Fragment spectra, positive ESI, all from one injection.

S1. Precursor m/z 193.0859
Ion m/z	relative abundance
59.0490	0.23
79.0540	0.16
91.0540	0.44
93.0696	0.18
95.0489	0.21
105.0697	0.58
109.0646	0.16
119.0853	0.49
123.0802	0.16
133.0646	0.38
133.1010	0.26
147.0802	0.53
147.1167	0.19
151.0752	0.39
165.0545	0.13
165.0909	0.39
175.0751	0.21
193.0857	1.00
The ion is C11H13O3+. A better scan would help confirm this. Estimated probability 0.97. Retention time: 3.7 min.
Peak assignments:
  59.0490 = C3H7O+ (C8H6O2 lost)
  79.0540 = C6H7+ (C5H6O3 lost)
  91.0540 = C7H7+ (C4H6O3 lost)
  93.0696 = C7H9+ (C4H4O3 lost)
  95.0489 = C6H7O+ (C5H6O2 lost)
  105.0697 = C8H9+ (C3H4O3 lost)
  109.0646 = C7H9O+ (C4H4O2 lost)
  119.0853 = C9H11+ (C2H2O3 lost)
  123.0802 = C8H11O+ (C3H2O2 lost)
  133.0646 = C9H9O+ (C2H4O2 lost)
  147.0802 = C10H11O+ (CH2O2 lost)
  151.0752 = C9H11O2+ (C2H2O lost)
  165.0545 = C9H9O3+ (C2H4 lost)
  165.0909 = C10H13O2+ (CO lost)
  175.0751 = C11H11O2+ (H2O lost)
  193.0857 = precursor

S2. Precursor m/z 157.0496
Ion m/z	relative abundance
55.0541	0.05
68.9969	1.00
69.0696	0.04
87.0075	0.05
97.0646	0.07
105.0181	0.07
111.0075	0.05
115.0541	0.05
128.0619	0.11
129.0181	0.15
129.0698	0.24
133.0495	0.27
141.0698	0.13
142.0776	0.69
The ion is C7H9O4+. Retention time: 6.8 min.

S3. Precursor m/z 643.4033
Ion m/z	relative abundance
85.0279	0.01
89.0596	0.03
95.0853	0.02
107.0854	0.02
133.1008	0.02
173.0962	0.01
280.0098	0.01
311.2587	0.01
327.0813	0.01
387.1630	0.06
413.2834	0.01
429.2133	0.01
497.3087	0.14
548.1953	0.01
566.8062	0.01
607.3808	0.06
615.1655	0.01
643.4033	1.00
Neutral losses: 2 H2O to 607.3808. By mass alone: 133.1008 C10H13+, 107.0854 C8H11+, 95.0853 C7H11+, 89.0596 C4H9O2+, 85.0279 C4H5O2+. Retention time: 10.7 min.

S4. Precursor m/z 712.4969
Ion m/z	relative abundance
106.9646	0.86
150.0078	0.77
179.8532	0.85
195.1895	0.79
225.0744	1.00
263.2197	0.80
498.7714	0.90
The ion is C37H71NNaO10+. This ion alone may not settle the call. Some main peaks are unassigned, so the spectrum may be mixed. Retention time: 12.8 min.

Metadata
Instrument: Orbitrap Fusion Lumos
Method: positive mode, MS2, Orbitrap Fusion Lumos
Material: algal extract mixed with marine dissolved organic matter
Data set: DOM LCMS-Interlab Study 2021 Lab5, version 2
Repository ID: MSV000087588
